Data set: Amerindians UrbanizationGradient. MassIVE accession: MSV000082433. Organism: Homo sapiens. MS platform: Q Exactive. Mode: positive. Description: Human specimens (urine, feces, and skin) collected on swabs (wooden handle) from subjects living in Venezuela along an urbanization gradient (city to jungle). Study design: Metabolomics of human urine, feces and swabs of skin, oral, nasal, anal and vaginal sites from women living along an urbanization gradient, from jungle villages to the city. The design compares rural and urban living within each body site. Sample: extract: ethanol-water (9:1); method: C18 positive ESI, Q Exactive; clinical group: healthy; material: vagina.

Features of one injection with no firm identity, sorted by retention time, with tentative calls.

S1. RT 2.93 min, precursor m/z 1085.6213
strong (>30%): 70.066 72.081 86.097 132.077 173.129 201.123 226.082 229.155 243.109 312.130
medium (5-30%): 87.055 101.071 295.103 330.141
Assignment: Small ions: 101.071 C4H9N2O+, 87.055 C3H7N2O+, 86.097 C5H12N+, 72.081 C4H10N+, 70.066 C4H8N+. Often a marker: 86.097 (leucine or isoleucine immonium), 70.066 (proline immonium); isomers are possible.

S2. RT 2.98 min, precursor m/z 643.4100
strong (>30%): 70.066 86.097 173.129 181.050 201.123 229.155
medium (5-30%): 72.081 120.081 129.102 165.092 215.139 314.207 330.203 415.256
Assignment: Small ions: 120.081 C8H10N+, 86.097 C5H12N+, 72.081 C4H10N+, 70.066 C4H8N+. Often a marker: 70.066 (proline immonium); isomers are possible.

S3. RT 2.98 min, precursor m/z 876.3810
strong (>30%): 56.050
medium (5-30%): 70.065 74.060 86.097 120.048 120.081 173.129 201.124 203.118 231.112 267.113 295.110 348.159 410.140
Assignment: Small ions: 120.081 C8H10N+, 86.097 C5H12N+, 74.060 C3H8NO+, 70.065 C4H8N+, 56.050 C3H6N+. Often a marker: 120.081 (phenylalanine immonium), 86.097 (leucine or isoleucine immonium), 70.065 (proline immonium); isomers are possible.
